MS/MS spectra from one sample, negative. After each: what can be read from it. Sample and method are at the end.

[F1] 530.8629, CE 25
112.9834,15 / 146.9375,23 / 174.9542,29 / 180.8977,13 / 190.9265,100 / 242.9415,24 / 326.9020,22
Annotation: Likely inorganic or metal-containing ion. Eluted at 816 s.

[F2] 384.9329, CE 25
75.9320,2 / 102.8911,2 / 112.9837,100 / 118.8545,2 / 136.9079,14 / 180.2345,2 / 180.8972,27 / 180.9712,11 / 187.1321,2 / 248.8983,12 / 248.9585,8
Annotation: Likely inorganic or metal-containing ion. Eluted at 817 s.

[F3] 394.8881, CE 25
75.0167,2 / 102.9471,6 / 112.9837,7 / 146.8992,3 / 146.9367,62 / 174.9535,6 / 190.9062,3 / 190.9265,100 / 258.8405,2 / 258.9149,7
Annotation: Likely inorganic or metal-containing ion. Eluted at 817 s.

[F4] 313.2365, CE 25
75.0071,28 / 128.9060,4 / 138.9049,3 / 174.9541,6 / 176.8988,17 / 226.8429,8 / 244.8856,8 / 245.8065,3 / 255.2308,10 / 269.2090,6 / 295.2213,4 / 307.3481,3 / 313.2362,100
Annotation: Best ion formula, uncertain: C18H33O4-. Eluted at 817 s.

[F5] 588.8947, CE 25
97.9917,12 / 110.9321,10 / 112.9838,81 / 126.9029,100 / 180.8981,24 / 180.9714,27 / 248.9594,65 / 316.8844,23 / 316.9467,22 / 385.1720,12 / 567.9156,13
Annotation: Likely inorganic or metal-containing ion. Eluted at 817 s.

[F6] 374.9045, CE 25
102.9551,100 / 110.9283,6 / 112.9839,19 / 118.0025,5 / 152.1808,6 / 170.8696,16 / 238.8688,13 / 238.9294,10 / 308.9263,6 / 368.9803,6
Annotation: Reads as salt cluster ion (C5H5O10ClNa5-). Eluted at 817 s.

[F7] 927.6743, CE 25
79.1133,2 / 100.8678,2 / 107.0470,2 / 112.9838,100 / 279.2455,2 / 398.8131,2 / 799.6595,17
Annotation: Best ion formula, uncertain: C49H97N2NaO10P-. Another ion of the same compound would help confirm this. Eluted at 818 s.
Annotated peaks: 112.9838 C2H2NaO4-

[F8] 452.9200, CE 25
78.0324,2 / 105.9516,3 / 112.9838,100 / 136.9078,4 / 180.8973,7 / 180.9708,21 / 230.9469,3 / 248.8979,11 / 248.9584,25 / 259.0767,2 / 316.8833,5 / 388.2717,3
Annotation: Likely inorganic or metal-containing ion. Eluted at 818 s.

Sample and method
Organism or sample type: Mus musculus
Acquired on: Thermo Q Exactive Plus Orbitrap
Study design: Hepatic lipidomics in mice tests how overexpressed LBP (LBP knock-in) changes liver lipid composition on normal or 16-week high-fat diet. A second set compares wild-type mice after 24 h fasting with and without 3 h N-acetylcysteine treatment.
This injection: treatment: normal diet; genotype: wild type; time: 16 weeks; method: negative mode, reversed phase C18; material: liver
Project: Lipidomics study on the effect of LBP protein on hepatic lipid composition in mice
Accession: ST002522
